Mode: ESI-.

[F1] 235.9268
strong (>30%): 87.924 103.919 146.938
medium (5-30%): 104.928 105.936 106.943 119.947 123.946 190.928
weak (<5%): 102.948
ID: Likely inorganic or metal-containing ion. Retention time: 19.6 min. Energy setting: 25.

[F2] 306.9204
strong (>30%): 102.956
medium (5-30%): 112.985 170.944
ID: Likely inorganic or metal-containing ion. Retention time: 19.6 min. Energy setting: 25.

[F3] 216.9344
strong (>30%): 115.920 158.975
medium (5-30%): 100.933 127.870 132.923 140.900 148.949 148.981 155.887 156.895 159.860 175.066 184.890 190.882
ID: Likely inorganic or metal-containing ion. Retention time: 19.6 min. Energy setting: 25.

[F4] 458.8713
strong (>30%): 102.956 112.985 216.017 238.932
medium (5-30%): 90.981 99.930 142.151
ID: Likely inorganic or metal-containing ion. Retention time: 19.6 min. Energy setting: 25.

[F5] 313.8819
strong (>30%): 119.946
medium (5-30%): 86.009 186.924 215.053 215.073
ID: Likely inorganic or metal-containing ion. Retention time: 19.6 min. Energy setting: 25.

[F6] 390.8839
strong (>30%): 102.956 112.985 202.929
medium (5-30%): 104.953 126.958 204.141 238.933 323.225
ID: Likely inorganic or metal-containing ion. The spectrum may be mixed. Retention time: 19.6 min. Energy setting: 25.

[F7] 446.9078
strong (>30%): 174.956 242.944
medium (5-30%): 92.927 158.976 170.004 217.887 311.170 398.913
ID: Likely inorganic or metal-containing ion. Retention time: 19.6 min. Energy setting: 25.

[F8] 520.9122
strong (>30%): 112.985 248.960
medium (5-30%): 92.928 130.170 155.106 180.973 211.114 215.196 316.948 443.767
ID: Likely inorganic or metal-containing ion. Retention time: 19.6 min. Energy setting: 25.

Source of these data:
Source: Homo sapiens
Instrument: ABI Sciex 6600 TripleTOF
Preparation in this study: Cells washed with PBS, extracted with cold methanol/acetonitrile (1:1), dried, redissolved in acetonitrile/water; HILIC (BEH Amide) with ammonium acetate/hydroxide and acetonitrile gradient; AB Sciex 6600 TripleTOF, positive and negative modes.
Material: Cultured cells
Strain: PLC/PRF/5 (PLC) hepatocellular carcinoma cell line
Genotype: circLARP2 knockout
Run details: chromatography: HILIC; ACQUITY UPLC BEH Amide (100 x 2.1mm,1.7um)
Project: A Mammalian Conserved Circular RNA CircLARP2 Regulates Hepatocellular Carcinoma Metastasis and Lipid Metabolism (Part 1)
